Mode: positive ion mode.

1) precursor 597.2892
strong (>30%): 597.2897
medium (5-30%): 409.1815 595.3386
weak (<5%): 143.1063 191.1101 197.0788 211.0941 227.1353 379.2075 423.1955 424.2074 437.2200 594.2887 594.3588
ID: Best ion formula, uncertain: C28H46NaO12+. A better scan would help confirm this. It comes off at 283 s.

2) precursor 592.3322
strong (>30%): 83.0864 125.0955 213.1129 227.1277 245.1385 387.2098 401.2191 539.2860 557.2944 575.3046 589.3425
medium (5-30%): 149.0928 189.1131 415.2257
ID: Best ion formula, uncertain: C28H50NO12+. It comes off at 283 s.

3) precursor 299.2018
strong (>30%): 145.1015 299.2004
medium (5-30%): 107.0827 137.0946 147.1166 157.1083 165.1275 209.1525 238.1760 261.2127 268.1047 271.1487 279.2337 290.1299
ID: Best ion formula, uncertain: C20H27O2+. A better scan would help confirm this. It comes off at 285 s.

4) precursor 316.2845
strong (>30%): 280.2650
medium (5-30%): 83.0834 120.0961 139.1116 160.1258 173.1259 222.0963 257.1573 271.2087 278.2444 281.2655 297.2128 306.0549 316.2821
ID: Best ion formula, uncertain: C18H38NO3+. It comes off at 287 s.

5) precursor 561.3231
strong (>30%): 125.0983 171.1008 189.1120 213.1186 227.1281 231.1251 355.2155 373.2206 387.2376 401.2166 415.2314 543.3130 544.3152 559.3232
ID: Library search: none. No formula scored well. Neutral losses: H2O to 543.3130. It comes off at 287 s.

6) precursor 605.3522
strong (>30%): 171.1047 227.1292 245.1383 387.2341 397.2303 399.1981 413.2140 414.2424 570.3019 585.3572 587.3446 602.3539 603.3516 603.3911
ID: Composition C30H53O12+; not identified further. A better scan would help confirm this. It comes off at 287 s.

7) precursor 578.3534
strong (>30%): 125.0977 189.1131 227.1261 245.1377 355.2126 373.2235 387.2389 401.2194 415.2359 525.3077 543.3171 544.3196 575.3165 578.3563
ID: Composition C28H52NO11+; not identified further. Another ion of the same compound would help confirm this. It comes off at 288 s.

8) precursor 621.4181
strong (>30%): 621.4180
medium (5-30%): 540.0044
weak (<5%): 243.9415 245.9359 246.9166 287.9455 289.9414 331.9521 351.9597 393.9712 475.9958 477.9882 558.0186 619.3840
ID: Composition C30H62NaO11+; not identified further. Another ion of the same compound would help confirm this. It comes off at 291 s.

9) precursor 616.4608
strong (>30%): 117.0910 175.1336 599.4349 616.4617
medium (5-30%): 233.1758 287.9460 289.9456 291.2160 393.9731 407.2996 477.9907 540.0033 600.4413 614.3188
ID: Composition C30H66NO11+; not identified further. A better scan would help confirm this. It comes off at 292 s.

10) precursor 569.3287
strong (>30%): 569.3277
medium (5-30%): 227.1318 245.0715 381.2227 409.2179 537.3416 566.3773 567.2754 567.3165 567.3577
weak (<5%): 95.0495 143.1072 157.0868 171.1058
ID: Best ion formula, uncertain: C30H49O10+. A better scan would help confirm this. It comes off at 293 s.

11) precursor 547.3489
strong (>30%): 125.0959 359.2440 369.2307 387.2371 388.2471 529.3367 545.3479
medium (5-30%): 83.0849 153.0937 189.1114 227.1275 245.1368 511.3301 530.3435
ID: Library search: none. No formula scored well. Neutral losses: H2O to 529.3367. Fragments with one fitting formula: 125.0959 C8H13O+, 83.0849 C6H11+. It comes off at 294 s.

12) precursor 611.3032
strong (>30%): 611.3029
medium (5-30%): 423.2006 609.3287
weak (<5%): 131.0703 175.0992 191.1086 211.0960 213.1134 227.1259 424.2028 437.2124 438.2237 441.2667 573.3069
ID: Best ion formula, uncertain: C29H48NaO12+. A better scan would help confirm this. Confidence 0.75. It comes off at 294 s.
Fragment ions: 611.3029 precursor | 441.2667 C20H41O10+ | 438.2237 C23H34O8+• | 437.2124 C21H34NaO8+ | 423.2006 C22H31O8+ | 211.0960 C11H15O4+ | 131.0703 C6H11O3+

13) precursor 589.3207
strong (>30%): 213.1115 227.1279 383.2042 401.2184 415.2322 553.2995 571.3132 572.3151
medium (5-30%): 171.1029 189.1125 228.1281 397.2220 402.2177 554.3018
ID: Composition C29H49O12+; not identified further. Confidence 0.99. It comes off at 295 s.
Fragment ions: 572.3151 C29H48O11+• | 553.2995 C29H45O10+ loss of 2 H2O | 415.2322 C21H35O8+ | 397.2220 C21H33O7+ | 383.2042 C20H31O7+ | 227.1279 C12H19O4+ | 213.1115 C11H17O4+ | 189.1125 C9H17O4+

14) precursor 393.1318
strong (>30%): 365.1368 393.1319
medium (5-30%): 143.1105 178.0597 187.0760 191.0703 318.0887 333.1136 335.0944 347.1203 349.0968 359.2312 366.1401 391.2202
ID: Tentatively Tephrosin, COc1cc2c(cc1OC)C1(O)C(=O)c3ccc4c(c3OC1CO2)C=CC(C)(C)O4 or a related isomer (C23H22O7, [M+H-H2O]+). Confidence 0.57. It comes off at 296 s.
Candidates for C23H22O7 [M+H-H2O]+, with the chance of each: Tephrosin, COc1cc2c(cc1OC)C1(O)C(=O)c3ccc4c(c3OC1CO2)C=CC(C)(C)O4, p=0.07 | Sarcolobine, COc1cc2c(cc1OC)C1(O)C(=O)c3ccc4c(c3OC1CO2)C1C(O4)C1(C)C, p=0.03 | not listed, p=0.90
Fragment ions: 393.1319 precursor | 365.1368 C22H21O5+ loss of CO | 191.0703 C11H11O3+

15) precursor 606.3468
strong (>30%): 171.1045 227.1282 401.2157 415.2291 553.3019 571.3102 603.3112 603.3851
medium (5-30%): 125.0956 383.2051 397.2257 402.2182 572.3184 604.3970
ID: Composition C29H52NO12+; not identified further. It comes off at 296 s.

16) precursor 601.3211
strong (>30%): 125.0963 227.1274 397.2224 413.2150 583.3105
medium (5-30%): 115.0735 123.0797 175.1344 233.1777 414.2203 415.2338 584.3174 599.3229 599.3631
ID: Composition C30H49O12+; not identified further. A better scan would help confirm this. Confidence 0.91. It comes off at 296 s.
Fragment ions: 584.3174 C30H48O11+• | 583.3105 C30H47O11+ loss of H2O | 413.2150 C21H33O8+ | 397.2224 C21H33O7+ | 227.1274 C12H19O4+ | 125.0963 C8H13O+ | 123.0797 C8H11O+

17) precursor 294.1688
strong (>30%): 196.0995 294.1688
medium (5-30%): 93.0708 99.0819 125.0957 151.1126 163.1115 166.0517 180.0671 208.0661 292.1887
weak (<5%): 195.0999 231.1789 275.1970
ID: Best ion formula, uncertain: C16H24NO4+. A better scan would help confirm this. It comes off at 297 s.

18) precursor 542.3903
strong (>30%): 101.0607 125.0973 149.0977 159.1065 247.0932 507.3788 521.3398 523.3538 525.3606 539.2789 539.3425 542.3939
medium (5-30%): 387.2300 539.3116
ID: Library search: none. No formula scored well. It comes off at 297 s.

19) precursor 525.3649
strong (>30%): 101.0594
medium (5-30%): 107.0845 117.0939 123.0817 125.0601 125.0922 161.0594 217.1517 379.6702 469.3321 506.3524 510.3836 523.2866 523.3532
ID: Best ion formula, uncertain: C26H53O10+. A better scan would help confirm this. Confidence 0.79. It comes off at 298 s.
Fragment ions: 161.0594 C10H9O2+ | 125.0601 C7H9O2+ | 107.0845 C8H11+ | 101.0594 C5H9O2+

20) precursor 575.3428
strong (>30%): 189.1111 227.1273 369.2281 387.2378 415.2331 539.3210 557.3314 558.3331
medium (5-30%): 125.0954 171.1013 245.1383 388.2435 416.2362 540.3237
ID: Best ion formula, uncertain: C29H51O11+. It comes off at 300 s.
Fragment ions: 557.3314 C29H49O10+ loss of H2O | 539.3210 C29H47O9+ loss of 2 H2O | 415.2331 C21H35O8+ | 387.2378 C20H35O7+ | 245.1383 C12H21O5+ | 227.1273 C12H19O4+ | 189.1111 C9H17O4+ | 171.1013 C9H15O3+ | 125.0954 C8H13O+

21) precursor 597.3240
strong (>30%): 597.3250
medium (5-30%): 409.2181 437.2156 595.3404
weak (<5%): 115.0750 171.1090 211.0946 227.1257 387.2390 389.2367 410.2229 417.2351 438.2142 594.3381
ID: Composition C29H50NaO11+; not identified further. Another ion of the same compound would help confirm this. It comes off at 301 s.

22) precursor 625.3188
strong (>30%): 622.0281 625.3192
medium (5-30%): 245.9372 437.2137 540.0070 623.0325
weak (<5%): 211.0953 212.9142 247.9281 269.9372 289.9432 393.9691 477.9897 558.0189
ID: Best ion formula, uncertain: C30H50NaO12+. Another ion of the same compound would help confirm this. Some main peaks are unassigned, so the spectrum may be mixed. It comes off at 303 s.

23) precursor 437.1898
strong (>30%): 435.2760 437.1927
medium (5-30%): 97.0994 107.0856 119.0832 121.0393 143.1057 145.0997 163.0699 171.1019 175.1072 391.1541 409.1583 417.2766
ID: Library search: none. No formula scored well. Neutral losses: C2H4 to 409.1583. Fragments with one fitting formula: 171.1019 C9H15O3+, 107.0856 C8H11+. It comes off at 303 s.

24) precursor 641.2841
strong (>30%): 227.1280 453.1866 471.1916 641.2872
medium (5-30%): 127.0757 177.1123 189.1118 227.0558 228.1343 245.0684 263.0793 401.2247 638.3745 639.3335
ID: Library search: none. No formula scored well. Fragments with one fitting formula: 127.0757 C7H11O2+. It comes off at 304 s.

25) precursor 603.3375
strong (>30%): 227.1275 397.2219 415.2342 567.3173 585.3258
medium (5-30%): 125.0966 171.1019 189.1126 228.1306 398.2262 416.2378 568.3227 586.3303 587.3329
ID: Composition C30H51O12+; not identified further. Confidence 0.99. It comes off at 306 s.
Fragment ions: 585.3258 C30H49O11+ loss of H2O | 567.3173 C30H47O10+ loss of 2 H2O | 397.2219 C21H33O7+ | 227.1275 C12H19O4+ | 189.1126 C9H17O4+ | 171.1019 C9H15O3+ | 125.0966 C8H13O+

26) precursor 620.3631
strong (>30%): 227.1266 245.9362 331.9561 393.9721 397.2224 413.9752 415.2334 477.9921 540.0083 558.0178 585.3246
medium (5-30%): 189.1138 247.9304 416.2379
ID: Best ion formula, uncertain: C30H54NO12+. Some main peaks are unassigned, so the spectrum may be mixed. It comes off at 306 s.

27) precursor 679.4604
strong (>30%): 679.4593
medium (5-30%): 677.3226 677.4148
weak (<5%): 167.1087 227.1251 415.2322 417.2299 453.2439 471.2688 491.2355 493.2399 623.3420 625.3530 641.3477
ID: Composition C33H68NaO12+; not identified further. Another ion of the same compound would help confirm this. It comes off at 306 s.

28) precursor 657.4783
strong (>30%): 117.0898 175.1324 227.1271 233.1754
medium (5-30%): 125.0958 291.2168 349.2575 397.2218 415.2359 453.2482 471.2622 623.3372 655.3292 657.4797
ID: Likely PPG (11), CC(O)COC(C)COC(C)COC(C)COC(C)COC(C)COC(C)COC(C)COC(C)COC(C)COC(C)CO (C33H68O12, [M+H]+). Likely class: Organooxygen compounds. A better scan would help confirm this. Confidence 0.78. It comes off at 307 s.
Candidates for C33H68O12 [M+H]+, with the chance of each: PPG (11), CC(O)COC(C)COC(C)COC(C)COC(C)COC(C)COC(C)COC(C)COC(C)COC(C)COC(C)CO, p=0.78 | not listed, p=0.22
Fragment ions: 657.4797 precursor | 349.2575 C18H37O6+ | 291.2168 C15H31O5+ | 227.1271 C12H19O4+ | 175.1324 C9H19O3+ | 125.0958 C8H13O+ | 117.0898 C6H13O2+

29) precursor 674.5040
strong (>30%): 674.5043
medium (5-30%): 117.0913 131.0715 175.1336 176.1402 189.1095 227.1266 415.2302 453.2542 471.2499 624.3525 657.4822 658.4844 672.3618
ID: Composition C33H72NO12+; not identified further. Another ion of the same compound would help confirm this. It comes off at 307 s.
